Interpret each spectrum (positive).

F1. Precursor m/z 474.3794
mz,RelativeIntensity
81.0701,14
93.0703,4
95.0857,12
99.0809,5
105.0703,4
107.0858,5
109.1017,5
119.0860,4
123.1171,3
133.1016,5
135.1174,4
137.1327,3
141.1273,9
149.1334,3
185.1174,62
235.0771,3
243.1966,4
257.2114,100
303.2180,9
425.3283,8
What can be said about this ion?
Ion C26H52NO6+, likely [M+NH4]+ of C26H48O6; structure open. This scan alone may not settle the call. Elutes at 11.6 min.
Peaks:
81.0701: C6H9+
93.0703: C7H9+
95.0857: C7H11+
99.0809: C6H11O+
105.0703: C8H9+
107.0858: C8H11+
109.1017: C8H13+
119.0860: C9H11+
133.1016: C10H13+
141.1273: C9H17O+
185.1174: C10H17O3+
257.2114: C15H29O3+

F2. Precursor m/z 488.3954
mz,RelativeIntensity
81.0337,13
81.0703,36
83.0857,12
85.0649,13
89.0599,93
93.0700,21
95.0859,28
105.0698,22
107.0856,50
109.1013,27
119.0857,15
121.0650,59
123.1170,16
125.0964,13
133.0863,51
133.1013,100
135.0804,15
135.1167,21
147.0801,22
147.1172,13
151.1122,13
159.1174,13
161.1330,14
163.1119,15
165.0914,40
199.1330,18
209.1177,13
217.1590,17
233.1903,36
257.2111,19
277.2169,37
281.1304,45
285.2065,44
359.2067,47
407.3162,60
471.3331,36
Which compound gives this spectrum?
Tentative composition C27H54NO6+. Elutes at 11.6 min.
Peaks:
81.0337: C5H5O+
81.0703: C6H9+
83.0857: C6H11+
85.0649: C5H9O+
93.0700: C7H9+
95.0859: C7H11+
105.0698: C8H9+
107.0856: C8H11+
109.1013: C8H13+
119.0857: C9H11+
121.0650: C8H9O+
123.1170: C9H15+
125.0964: C8H13O+
133.1013: C10H13+
135.0804: C9H11O+
135.1167: C10H15+
147.0801: C10H11O+
147.1172: C11H15+
151.1122: C10H15O+
159.1174: C12H15+
161.1330: C12H17+
163.1119: C11H15O+
165.0914: C10H13O2+
199.1330: C11H19O3+
209.1177: C12H17O3+
217.1590: C15H21O+
233.1903: C16H25O+
257.2111: C15H29O3+
285.2065: C16H29O4+
407.3162: C25H43O4+ loss of C2H11NO2

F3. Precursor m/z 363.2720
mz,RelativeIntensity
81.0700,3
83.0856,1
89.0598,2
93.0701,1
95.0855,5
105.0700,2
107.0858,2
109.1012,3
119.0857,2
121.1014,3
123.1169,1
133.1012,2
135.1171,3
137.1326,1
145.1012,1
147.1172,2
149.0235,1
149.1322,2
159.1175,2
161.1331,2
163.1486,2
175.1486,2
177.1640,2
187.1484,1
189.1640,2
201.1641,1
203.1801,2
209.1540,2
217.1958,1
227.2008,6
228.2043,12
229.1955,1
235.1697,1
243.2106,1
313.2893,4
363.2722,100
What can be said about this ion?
Low-mass fragments fit 163.1486 C12H19+, 161.1331 C12H17+, 149.1322 C11H17+, 147.1172 C11H15+, 145.1012 C11H13+, 137.1326 C10H17+, 135.1171 C10H15+, 133.1012 C10H13+, 123.1169 C9H15+, 121.1014 C9H13+, 119.0857 C9H11+, 109.1012 C8H13+, 107.0858 C8H11+, 105.0700 C8H9+, 95.0855 C7H11+, 93.0701 C7H9+, 89.0598 C4H9O2+, 83.0856 C6H11+, 81.0700 C6H9+. Formula: undetermined. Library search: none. Elutes at 11.7 min.

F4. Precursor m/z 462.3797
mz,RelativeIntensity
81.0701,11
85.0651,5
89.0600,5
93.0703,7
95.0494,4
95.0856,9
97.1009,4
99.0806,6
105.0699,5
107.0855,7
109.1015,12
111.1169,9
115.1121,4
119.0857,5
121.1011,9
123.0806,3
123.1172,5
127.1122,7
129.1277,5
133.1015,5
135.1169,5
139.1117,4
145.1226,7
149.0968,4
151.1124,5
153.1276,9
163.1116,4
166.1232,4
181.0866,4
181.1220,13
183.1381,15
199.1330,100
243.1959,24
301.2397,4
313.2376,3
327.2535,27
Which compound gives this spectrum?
Tentative composition C25H52NO6+. This ion alone may not settle the call. Elutes at 11.6 min.
Peaks:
81.0701: C6H9+
85.0651: C5H9O+
93.0703: C7H9+
95.0856: C7H11+
99.0806: C6H11O+
105.0699: C8H9+
107.0855: C8H11+
109.1015: C8H13+
111.1169: C8H15+
115.1121: C7H15O+
119.0857: C9H11+
121.1011: C9H13+
123.1172: C9H15+
127.1122: C8H15O+
129.1277: C8H17O+
133.1015: C10H13+
135.1169: C10H15+
139.1117: C9H15O+
145.1226: C8H17O2+
151.1124: C10H15O+
153.1276: C10H17O+
163.1116: C11H15O+
181.1220: C11H17O2+
183.1381: C11H19O2+
199.1330: C11H19O3+
243.1959: C14H27O3+

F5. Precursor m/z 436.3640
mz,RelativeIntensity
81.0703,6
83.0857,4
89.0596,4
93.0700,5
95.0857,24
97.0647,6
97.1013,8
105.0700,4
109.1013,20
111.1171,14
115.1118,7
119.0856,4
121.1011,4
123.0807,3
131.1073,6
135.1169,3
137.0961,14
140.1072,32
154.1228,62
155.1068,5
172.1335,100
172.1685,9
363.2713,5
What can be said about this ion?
Low-mass fragments fit 172.1335 C9H18NO2+, 155.1068 C9H15O2+, 154.1228 C9H16NO+, 140.1072 C8H14NO+, 137.0961 C9H13O+, 115.1118 C7H15O+, 111.1171 C8H15+, 109.1013 C8H13+, 97.1013 C7H13+, 97.0647 C6H9O+, 95.0857 C7H11+, 93.0700 C7H9+, 81.0703 C6H9+. Formula candidates: C23H50NO6+ 0.39. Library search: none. Elutes at 11.6 min.

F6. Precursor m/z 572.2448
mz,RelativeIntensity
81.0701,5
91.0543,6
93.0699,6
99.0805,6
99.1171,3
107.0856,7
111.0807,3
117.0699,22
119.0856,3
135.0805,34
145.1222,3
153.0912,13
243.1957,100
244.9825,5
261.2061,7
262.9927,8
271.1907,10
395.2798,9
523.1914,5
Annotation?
Low-mass fragments fit 153.0912 C9H13O2+, 135.0805 C9H11O+, 117.0699 C9H9+, 107.0856 C8H11+, 99.0805 C6H11O+, 93.0699 C7H9+, 91.0543 C7H7+. Formula: undetermined. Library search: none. Elutes at 11.6 min.

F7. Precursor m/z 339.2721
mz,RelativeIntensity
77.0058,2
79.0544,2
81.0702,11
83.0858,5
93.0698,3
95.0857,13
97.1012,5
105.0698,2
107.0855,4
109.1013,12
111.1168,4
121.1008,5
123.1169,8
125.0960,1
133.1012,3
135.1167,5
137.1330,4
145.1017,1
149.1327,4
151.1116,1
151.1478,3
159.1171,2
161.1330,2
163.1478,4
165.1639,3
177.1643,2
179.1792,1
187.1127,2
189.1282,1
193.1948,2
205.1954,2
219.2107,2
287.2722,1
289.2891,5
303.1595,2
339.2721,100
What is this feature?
Formula candidates: C21H39OS+ 0.68. Assuming C21H39OS+: fragments: 289.2891 C21H37+, 219.2107 C16H27+, 205.1954 C15H25+, 193.1948 C14H25+, 179.1792 C13H23+, 177.1643 C13H21+, 165.1639 C12H21+, 163.1478 C12H19+, 161.1330 C12H17+, 159.1171 C12H15+, 151.1478 C11H19+, 151.1116 C10H15O+, 149.1327 C11H17+, 145.1017 C11H13+, 137.1330 C10H17+, 135.1167 C10H15+, 133.1012 C10H13+, 125.0960 C8H13O+, 123.1169 C9H15+, 121.1008 C9H13+, 111.1168 C8H15+, 109.1013 C8H13+, 107.0855 C8H11+, 105.0698 C8H9+, 97.1012 C7H13+, 95.0857 C7H11+, 93.0698 C7H9+, 83.0858 C6H11+, 81.0702 C6H9+, 79.0544 C6H7+, 77.0058 C2H5OS+. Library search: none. Elutes at 11.6 min.

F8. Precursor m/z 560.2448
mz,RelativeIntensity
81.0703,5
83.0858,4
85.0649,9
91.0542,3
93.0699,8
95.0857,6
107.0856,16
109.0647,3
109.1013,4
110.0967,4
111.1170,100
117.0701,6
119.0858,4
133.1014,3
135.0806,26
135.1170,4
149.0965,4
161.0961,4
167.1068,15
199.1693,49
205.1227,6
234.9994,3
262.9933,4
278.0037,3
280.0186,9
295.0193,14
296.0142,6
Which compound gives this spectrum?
Formula candidates: C24H38N3O12+ 0.52. The first would be C24H37N3O12 as [M+H]+. Assuming C24H38N3O12+: fragment formulas: 296.0142 C10H6N3O8+, 295.0193 C11H7N2O8+, 205.1227 C13H17O2+, 199.1693 C12H23O2+, 167.1068 C10H15O2+, 161.0961 C11H13O+, 149.0965 C10H13O+, 135.0806 C9H11O+, 119.0858 C9H11+, 117.0701 C9H9+, 111.1170 C8H15+, 109.1013 C8H13+, 107.0856 C8H11+, 95.0857 C7H11+, 93.0699 C7H9+, 85.0649 C5H9O+, 81.0703 C6H9+. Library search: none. Elutes at 11.7 min.

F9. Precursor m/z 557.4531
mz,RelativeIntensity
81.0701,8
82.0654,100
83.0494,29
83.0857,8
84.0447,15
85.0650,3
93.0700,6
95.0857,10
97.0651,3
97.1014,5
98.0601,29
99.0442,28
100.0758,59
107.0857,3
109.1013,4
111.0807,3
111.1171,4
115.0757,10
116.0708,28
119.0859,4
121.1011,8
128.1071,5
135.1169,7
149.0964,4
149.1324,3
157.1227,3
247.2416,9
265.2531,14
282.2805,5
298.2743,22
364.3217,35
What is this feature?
Tentative composition C31H61N2O6+. Elutes at 11.6 min.
Peaks:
81.0701: C6H9+
82.0654: C5H8N+
83.0494: C5H7O+
83.0857: C6H11+
84.0447: C4H6NO+
93.0700: C7H9+
95.0857: C7H11+
97.1014: C7H13+
98.0601: C5H8NO+
99.0442: C5H7O2+
100.0758: C5H10NO+
109.1013: C8H13+
111.1171: C8H15+
115.0757: C6H11O2+
116.0708: C5H10NO2+
119.0859: C9H11+
121.1011: C9H13+
128.1071: C7H14NO+
135.1169: C10H15+
247.2416: C18H31+
265.2531: C18H33O+
298.2743: C18H36NO2+
364.3217: C23H42NO2+ loss of C8H19NO4

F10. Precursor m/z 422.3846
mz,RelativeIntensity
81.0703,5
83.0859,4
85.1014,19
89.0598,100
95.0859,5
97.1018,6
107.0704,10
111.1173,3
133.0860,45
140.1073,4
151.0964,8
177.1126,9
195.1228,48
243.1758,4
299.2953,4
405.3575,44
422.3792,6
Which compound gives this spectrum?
Tentatively 2-[2-[2-(2-pentadecoxyethoxy)ethoxy]ethoxy]ethanol, CCCCCCCCCCCCCCCOCCOCCOCCOCCO or a related isomer (C23H48O5, [M+NH4]+). Likely class: Organooxygen compounds. Elutes at 11.7 min.
Candidates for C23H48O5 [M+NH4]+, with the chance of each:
2-[2-[2-(2-pentadecoxyethoxy)ethoxy]ethoxy]ethanol, CCCCCCCCCCCCCCCOCCOCCOCCOCCO, p=55%
other, p=45%
Peaks:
81.0703: C6H9+
85.1014: C6H13+
95.0859: C7H11+
97.1018: C7H13+
107.0704: C4H11O3+
151.0964: C6H15O4+
195.1228: C8H19O5+
405.3575: C23H49O5+ loss of NH3

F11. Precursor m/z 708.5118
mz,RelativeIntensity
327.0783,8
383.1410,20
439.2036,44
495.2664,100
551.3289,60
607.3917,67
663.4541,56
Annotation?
Likely siloxane background ion. This scan alone may not settle the call. Elutes at 11.8 min.

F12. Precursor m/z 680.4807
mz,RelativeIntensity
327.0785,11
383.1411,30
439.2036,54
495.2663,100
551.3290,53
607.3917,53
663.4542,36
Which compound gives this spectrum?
[M+NH4]+ of C42H63O4P, probably Tris(2,4-di-tert-butylphenyl)phosphate, CC(C)(C)c1ccc(OP(=O)(Oc2ccc(C(C)(C)C)cc2C(C)(C)C)Oc2ccc(C(C)(C)C)cc2C(C)(C)C)c(C(C)(C)C)c1. Elutes at 11.8 min.
Candidates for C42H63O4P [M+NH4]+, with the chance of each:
Tris(2,4-di-tert-butylphenyl)phosphate, CC(C)(C)c1ccc(OP(=O)(Oc2ccc(C(C)(C)C)cc2C(C)(C)C)Oc2ccc(C(C)(C)C)cc2C(C)(C)C)c(C(C)(C)C)c1, p=84%
other, p=16%
Peaks:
327.0785: C18H16O4P+
383.1411: C22H24O4P+
439.2036: C26H32O4P+
495.2663: C30H40O4P+ loss of C12H27N
551.3290: C34H48O4P+ loss of C8H19N
607.3917: C38H56O4P+ loss of C4H11N
663.4542: C42H64O4P+ loss of NH3

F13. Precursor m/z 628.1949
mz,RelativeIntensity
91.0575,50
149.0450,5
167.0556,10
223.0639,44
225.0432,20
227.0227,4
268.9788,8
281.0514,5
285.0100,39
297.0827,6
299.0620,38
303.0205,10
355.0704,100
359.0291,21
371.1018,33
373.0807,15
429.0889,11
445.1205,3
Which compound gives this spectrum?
Likely siloxane background ion. Elutes at 11.6 min.

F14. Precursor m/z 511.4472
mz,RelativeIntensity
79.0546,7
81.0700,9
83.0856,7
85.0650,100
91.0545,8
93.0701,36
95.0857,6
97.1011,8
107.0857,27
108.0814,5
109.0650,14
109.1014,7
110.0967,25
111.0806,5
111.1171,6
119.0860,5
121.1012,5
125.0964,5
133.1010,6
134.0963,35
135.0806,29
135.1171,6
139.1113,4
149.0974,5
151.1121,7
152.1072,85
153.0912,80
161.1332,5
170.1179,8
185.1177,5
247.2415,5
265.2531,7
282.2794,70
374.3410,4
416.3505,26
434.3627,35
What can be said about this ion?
Tentative composition C30H59N2O4+. Elutes at 11.8 min.
Peaks:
79.0546: C6H7+
81.0700: C6H9+
83.0856: C6H11+
85.0650: C5H9O+
91.0545: C7H7+
93.0701: C7H9+
95.0857: C7H11+
97.1011: C7H13+
107.0857: C8H11+
108.0814: C7H10N+
109.0650: C7H9O+
109.1014: C8H13+
110.0967: C7H12N+
111.0806: C7H11O+
111.1171: C8H15+
119.0860: C9H11+
121.1012: C9H13+
125.0964: C8H13O+
133.1010: C10H13+
134.0963: C9H12N+
135.0806: C9H11O+
135.1171: C10H15+
139.1113: C9H15O+
151.1121: C10H15O+
152.1072: C9H14NO+
153.0912: C9H13O2+
161.1332: C12H17+
170.1179: C9H16NO2+
185.1177: C10H17O3+
247.2415: C18H31+
265.2531: C18H33O+
282.2794: C18H36NO+
434.3627: C27H48NO3+ loss of C3H11NO

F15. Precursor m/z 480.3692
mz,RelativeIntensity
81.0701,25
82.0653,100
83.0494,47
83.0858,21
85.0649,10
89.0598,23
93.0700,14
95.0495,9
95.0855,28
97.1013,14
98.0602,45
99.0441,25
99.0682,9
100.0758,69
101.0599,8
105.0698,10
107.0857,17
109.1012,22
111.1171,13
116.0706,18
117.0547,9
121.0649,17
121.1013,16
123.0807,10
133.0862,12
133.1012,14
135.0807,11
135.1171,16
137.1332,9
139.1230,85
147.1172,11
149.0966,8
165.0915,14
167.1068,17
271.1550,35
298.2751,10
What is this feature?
Low-mass fragments fit 167.1068 C10H15O2+, 165.0915 C10H13O2+, 149.0966 C10H13O+, 147.1172 C11H15+, 139.1230 C8H15N2+, 135.1171 C10H15+, 135.0807 C9H11O+, 133.1012 C10H13+, 133.0862 C6H13O3+, 123.0807 C8H11O+, 121.1013 C9H13+, 121.0649 C8H9O+, 117.0547 C5H9O3+, 116.0706 C5H10NO2+, 111.1171 C8H15+, 109.1012 C8H13+, 107.0857 C8H11+, 105.0698 C8H9+, 101.0599 C5H9O2+, 100.0758 C5H10NO+, 99.0441 C5H7O2+, 98.0602 C5H8NO+, 97.1013 C7H13+, 95.0855 C7H11+, 95.0495 C6H7O+, 93.0700 C7H9+, 89.0598 C4H9O2+, 85.0649 C5H9O+, 83.0858 C6H11+, 83.0494 C5H7O+, 82.0653 C5H8N+, 81.0701 C6H9+. Formula: undetermined. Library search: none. Elutes at 11.6 min.

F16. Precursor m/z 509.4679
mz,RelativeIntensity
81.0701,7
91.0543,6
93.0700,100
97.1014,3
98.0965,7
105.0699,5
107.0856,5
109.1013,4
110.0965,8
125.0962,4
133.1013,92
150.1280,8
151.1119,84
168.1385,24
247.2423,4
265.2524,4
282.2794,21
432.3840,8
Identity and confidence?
Tentative composition C31H61N2O3+. This ion alone may not settle the call. Elutes at 11.8 min.
Peaks:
81.0701: C6H9+
91.0543: C7H7+
93.0700: C7H9+
98.0965: C6H12N+
105.0699: C8H9+
107.0856: C8H11+
110.0965: C7H12N+
133.1013: C10H13+
150.1280: C10H16N+
151.1119: C10H15O+
168.1385: C10H18NO+
282.2794: C18H36NO+
432.3840: C28H50NO2+ loss of C3H11NO

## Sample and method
Source given for the study: environmental samples
Acquired on: Q Exactive
Study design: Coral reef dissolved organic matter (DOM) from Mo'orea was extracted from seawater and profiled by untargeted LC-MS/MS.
Material: seawater DOM (PPL extract)
Method: Q Exactive LC-MS/MS, PPL extract
Setting: coral reef, Mo'orea
Project: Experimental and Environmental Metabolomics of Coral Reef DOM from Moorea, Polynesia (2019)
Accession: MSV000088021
